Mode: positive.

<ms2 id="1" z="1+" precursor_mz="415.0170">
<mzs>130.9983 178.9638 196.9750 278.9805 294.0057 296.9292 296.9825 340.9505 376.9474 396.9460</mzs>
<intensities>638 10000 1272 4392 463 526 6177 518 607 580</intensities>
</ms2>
Likely inorganic or metal-containing ion. Observed at 167 s.

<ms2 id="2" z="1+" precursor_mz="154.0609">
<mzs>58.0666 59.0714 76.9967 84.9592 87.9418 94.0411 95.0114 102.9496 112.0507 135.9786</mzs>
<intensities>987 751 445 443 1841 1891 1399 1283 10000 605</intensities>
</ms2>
Best ion formula, uncertain: C6H8N3O2+. Observed at 277 s.
Peak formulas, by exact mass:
- 94.0411 = C4H4N3+
- 112.0507 = C4H6N3O+

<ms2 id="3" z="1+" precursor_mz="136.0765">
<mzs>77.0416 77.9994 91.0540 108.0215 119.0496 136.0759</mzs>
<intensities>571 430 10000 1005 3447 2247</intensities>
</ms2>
The ion is C8H10NO+. This scan alone may not settle the call. Observed at 170 s.
Peak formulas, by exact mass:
- 91.0540 = C7H7+
- 119.0496 = C8H7O+
- 136.0759 = C8H10NO+ precursor

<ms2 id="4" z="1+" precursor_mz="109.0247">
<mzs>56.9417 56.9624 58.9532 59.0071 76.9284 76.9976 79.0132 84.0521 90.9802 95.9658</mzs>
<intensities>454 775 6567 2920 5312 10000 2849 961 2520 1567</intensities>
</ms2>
Neutral losses: CH2O to 79.0132, CH4O to 76.9976. No formula scored well. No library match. Observed at 265 s.

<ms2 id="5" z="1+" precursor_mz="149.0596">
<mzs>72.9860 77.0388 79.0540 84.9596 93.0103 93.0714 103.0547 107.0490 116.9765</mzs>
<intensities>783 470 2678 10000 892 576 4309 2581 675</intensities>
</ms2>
Ion C9H9O2+, likely [M+H]+ of C9H8O2; structure open. Much of the strong signal is not assigned to this ion. Observed at 251 s.

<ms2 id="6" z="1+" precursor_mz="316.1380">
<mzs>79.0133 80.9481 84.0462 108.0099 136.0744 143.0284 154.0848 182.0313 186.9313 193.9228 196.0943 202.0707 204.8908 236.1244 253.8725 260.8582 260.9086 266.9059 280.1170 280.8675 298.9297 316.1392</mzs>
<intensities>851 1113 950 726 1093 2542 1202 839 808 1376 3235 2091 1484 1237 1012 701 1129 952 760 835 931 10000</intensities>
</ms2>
The ion is C12H23NNaO7+. Another ion of the same compound would help confirm this. Observed at 193 s.

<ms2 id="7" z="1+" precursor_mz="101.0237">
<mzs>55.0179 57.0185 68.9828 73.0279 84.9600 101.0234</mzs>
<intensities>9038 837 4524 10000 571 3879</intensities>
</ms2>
The ion is C4H5O3+. Observed at 164 s.
Peak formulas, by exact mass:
- 55.0179 = C3H3O+
- 73.0279 = C3H5O2+
- 101.0234 = C4H5O3+ precursor
Possible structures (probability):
- Succinic acid, O=C(O)CCC(=O)O as [M+H-H2O]+: 30%
- Succinic anhydride, O=C1CCC(=O)O1 as [M+H]+: 6%
- something else: 64%

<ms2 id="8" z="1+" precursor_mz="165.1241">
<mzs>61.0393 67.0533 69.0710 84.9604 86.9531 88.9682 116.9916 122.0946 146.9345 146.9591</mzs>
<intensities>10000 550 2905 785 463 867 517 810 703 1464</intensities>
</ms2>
Best ion formula, uncertain: C6H17N2O3+. Observed at 228 s.
Peak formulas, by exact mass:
- 67.0533 = C5H7+
- 69.0710 = C5H9+

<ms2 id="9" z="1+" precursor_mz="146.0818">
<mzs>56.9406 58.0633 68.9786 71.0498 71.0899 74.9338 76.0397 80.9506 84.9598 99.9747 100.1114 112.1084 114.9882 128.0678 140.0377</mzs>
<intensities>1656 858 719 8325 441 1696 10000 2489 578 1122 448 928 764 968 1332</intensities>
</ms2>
Tentatively N-Isobutyrylglycine, CC(C)C(=O)NCC(=O)O (C6H11NO3, [M+H]+). Likely class: Carboxylic acids and derivatives. This scan alone may not settle the call. Observed at 243 s.
Peak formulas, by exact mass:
- 71.0498 = C4H7O+
- 76.0397 = C2H6NO2+
Possible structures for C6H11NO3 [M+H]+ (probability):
- N-Isobutyrylglycine, CC(C)C(=O)NCC(=O)O: 61%
- N-butyrylglycine, CCCC(=O)NCC(=O)O: 10%
- something else: 29%

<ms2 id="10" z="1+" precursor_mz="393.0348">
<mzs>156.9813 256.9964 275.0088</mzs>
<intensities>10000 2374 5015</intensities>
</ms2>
Tentative formulas, best first: C11H13N4O10S+ (score 0.25, explains 89%). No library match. Observed at 165 s.

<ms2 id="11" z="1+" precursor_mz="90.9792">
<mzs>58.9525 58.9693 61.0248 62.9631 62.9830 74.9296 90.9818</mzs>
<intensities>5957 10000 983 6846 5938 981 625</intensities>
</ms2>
Likely inorganic or metal-containing ion. Observed at 180 s.

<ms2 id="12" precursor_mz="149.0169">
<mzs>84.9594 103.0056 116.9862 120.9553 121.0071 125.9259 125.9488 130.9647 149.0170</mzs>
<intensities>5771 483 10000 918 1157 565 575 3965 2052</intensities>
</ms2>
Likely inorganic or metal-containing ion. Observed at 194 s.

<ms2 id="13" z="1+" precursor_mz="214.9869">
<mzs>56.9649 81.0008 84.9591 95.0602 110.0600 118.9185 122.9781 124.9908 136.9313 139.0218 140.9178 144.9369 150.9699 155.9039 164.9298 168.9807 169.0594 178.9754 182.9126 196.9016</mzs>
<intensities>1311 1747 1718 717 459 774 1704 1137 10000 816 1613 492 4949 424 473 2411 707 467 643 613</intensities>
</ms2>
Neutral losses: CH2O2 to 168.9807, CH2O2 + H2O to 150.9699. No formula scored well. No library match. Observed at 256 s.

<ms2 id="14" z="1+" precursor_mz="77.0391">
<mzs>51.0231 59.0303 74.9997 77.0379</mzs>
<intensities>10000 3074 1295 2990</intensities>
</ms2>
Best ion formula, uncertain: C6H5+. This scan alone may not settle the call. Observed at 252 s.
Peak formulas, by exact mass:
- 51.0231 = C4H3+
- 77.0379 = C6H5+ precursor

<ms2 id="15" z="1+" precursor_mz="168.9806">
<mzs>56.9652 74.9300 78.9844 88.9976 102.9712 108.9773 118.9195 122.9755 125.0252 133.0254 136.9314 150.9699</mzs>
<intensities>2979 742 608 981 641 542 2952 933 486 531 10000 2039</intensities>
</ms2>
Best ion formula, uncertain: C3H5O6S+. Much of the strong signal is not assigned to this ion. Observed at 256 s.

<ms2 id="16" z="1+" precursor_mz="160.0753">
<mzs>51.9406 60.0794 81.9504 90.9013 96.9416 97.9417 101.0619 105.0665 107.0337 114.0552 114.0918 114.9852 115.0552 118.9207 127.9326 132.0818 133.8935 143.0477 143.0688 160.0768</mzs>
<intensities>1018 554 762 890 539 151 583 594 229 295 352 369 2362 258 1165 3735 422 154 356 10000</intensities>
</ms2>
Ion C10H10NO+, likely [M+H]+ of C10H9NO; structure open. Observed at 204 s.

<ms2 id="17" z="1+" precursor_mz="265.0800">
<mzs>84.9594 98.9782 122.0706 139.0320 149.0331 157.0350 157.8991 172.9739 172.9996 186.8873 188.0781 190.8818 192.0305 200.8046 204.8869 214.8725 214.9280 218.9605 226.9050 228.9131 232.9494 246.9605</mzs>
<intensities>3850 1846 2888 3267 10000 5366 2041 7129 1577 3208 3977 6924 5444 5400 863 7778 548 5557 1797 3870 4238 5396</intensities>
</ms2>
Best ion formula, uncertain: C10H14N2NaO5+. The call may need more than this one scan. Much of the strong signal is not assigned to this ion. Observed at 261 s.

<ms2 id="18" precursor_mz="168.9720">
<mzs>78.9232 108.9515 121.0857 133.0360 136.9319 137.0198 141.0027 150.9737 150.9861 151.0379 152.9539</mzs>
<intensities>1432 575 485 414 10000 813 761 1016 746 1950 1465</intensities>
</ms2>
Likely inorganic or metal-containing ion. Observed at 255 s.

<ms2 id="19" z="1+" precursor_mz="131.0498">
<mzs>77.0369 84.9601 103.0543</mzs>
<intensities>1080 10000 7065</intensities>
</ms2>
The ion is C9H7O+. Another ion of the same compound would help confirm this. Much of the strong signal is not assigned to this ion. Observed at 251 s.

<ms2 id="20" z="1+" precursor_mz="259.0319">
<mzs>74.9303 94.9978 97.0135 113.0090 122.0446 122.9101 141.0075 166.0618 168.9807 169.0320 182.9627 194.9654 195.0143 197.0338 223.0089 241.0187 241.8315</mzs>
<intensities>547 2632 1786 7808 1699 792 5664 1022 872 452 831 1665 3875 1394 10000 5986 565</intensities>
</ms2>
Neutral losses: 2 H2O to 223.0089, CH2O2 + H2O to 195.0143. Tentative formulas, best first: C7H7N4O7+ (score 0.25, explains 59%). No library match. Observed at 166 s.

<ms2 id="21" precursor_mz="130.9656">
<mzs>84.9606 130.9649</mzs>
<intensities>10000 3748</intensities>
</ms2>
Likely inorganic or metal-containing ion. Observed at 189 s.

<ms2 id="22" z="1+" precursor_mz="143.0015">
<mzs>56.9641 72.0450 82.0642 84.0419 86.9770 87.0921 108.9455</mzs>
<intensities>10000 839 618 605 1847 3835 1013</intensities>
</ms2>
No formula scored well. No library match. Observed at 184 s.

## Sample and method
Species: Mus musculus
Mass spectrometer: 6545 Q-TOF LC/MS
Treatment: ARDS, LPS
Material: bronchoalveolar lavage fluid
Extract: chloroform-methanol-water (1:3:1)
Health: ARDS
Latitude and longitude as deposited: 40.00 N, 83.02 W
Dataset: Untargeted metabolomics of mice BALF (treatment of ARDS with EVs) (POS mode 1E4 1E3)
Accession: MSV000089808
